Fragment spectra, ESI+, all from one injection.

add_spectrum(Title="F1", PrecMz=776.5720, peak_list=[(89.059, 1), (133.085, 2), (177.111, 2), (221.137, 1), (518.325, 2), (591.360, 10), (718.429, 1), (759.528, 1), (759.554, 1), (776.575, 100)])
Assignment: Ion C38H82NO14+, likely [M+NH4]+ of C38H78O14; structure open. Likely class: Organooxygen compounds. (p = 0.78). Retention time: 1.6 min.
Peaks:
89.059: C4H9O2+
133.085: C6H13O3+
177.111: C8H17O4+
221.137: C10H21O5+
591.360: C26H55O14+ loss of C12H27N
776.575: C38H82NO14+ precursor
Possible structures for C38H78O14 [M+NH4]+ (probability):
CCCCCCCCCCCCOCCOCCOCCOCCOCCOCCOCCOCCOCCOCCOCCOCCOCCO, p=0.21
other, p=0.79

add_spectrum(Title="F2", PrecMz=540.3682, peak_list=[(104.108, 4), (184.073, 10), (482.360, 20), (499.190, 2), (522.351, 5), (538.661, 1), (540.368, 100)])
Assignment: Ion formula probably C26H55NO8P+. (p = 0.58). Retention time: 1.9 min.
Peaks:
104.108: C5H14NO+
184.073: C5H15NO4P+
482.360: C24H53NO6P+ loss of C2H2O2
522.351: C26H53NO7P+ loss of H2O
540.368: C26H55NO8P+ precursor

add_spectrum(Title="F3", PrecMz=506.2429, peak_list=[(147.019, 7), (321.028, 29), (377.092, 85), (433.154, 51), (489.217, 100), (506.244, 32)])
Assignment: Ion C23H42NO7P2+, likely [M+NH4]+ of C23H38O7P2; structure open. (p = 0.81). Retention time: 2.3 min.
Peaks:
147.019: C5H8O3P+
321.028: C11H15O7P2+ loss of C12H27N
377.092: C15H23O7P2+ loss of C8H19N
433.154: C19H31O7P2+ loss of C4H11N
489.217: C23H39O7P2+ loss of NH3
506.244: C23H42NO7P2+ precursor
Possible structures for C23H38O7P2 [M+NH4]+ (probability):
CC(C)(C)c1cc(C(C)(C)C)c(OP2OCC3(CO2)COP(=O)(O)OC3)c(C(C)(C)C)c1 (in silico), p=0.18
other, p=0.82

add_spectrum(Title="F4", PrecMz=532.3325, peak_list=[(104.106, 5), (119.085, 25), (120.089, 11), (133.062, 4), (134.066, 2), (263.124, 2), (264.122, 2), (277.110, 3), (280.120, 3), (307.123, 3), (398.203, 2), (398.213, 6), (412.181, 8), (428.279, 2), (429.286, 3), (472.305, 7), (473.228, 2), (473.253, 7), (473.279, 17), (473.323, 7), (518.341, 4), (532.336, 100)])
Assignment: Low-mass fragments fit 119.085 C9H11+, 104.106 C5H14NO+. Possible markers: 104.106 (choline). Retention time: 2.3 min.

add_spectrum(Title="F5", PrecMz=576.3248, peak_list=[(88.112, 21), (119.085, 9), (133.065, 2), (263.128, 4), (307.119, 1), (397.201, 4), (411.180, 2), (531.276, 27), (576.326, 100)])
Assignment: Low-mass fragments fit 119.085 C9H11+, 88.112 C5H14N+. Retention time: 2.1 min.

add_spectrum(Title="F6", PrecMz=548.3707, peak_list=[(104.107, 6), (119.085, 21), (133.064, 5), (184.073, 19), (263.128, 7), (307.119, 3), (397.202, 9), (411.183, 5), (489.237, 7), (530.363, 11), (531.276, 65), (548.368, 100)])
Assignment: Ion formula C28H55NO7P+; adduct and structure open. Retention time: 2.0 min.

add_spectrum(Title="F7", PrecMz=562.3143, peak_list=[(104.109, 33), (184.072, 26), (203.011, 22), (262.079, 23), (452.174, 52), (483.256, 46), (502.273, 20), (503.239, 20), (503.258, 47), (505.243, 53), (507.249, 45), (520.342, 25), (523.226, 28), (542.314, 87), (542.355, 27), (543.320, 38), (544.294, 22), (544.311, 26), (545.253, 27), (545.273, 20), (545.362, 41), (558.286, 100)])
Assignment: Losses from the precursor: C3H9N to 503.239. Retention time: 1.4 min.

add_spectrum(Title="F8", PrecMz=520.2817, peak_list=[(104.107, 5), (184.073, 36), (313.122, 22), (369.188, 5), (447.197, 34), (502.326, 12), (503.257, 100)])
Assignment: Low-mass fragments fit 104.107 C5H14NO+. Formula candidates: C27H42N3O5S+ 0.17. Retention time: 2.0 min.

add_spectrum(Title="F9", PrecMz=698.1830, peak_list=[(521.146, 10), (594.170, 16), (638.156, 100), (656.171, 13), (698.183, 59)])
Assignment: Losses from the precursor: C2H2O to 656.171, C2H4O2 to 638.156. Retention time: 1.8 min.

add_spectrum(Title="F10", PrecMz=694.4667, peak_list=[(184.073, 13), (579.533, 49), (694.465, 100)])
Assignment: Ion formula probably C35H69NO10P+. Retention time: 2.2 min.

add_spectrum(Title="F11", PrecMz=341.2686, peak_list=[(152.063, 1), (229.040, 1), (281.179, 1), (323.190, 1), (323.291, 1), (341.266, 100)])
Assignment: Ion formula probably C18H38NaO4+. Another ion of the same compound would help confirm this. Retention time: 1.9 min.

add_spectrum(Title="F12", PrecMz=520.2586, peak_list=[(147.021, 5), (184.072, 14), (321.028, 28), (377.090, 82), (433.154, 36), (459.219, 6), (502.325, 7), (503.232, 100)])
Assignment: Losses from the precursor: NH3 to 503.232. Formula candidates: C33H34N3O3+ 0.24. Retention time: 2.5 min.

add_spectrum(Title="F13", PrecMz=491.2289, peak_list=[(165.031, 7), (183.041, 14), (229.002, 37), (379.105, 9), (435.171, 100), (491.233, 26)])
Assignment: Ion formula probably C23H41O7P2+. Likely class: Benzene and substituted derivatives. (p = 0.59). Retention time: 2.0 min.
Peaks:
165.031: C5H10O4P+
229.002: C5H11O6P2+
379.105: C15H25O7P2+ loss of C8H16
435.171: C19H33O7P2+ loss of C4H8
491.233: C23H41O7P2+ precursor

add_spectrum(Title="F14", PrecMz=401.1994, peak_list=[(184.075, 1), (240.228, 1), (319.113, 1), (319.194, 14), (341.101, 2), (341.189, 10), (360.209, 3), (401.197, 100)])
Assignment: Formula candidates: C23H30ClN2O2+ 0.22. Retention time: 1.9 min.

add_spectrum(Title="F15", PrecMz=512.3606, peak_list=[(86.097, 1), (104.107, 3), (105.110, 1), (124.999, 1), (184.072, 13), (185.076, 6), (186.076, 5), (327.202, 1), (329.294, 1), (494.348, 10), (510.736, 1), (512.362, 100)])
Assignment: Losses from the precursor: H2O to 494.348. Low-mass fragments fit 104.107 C5H14NO+. Possible markers: 104.107 (choline). Retention time: 2.0 min.

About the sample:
Organism: Mus musculus
Study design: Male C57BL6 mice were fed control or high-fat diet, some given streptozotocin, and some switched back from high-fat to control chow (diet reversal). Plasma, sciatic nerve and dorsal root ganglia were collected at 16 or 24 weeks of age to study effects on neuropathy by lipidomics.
Strain: C57BL/6
Material: plasma
Time: 24 weeks of age
Treatment: high-fat diet plus streptozotocin
Project: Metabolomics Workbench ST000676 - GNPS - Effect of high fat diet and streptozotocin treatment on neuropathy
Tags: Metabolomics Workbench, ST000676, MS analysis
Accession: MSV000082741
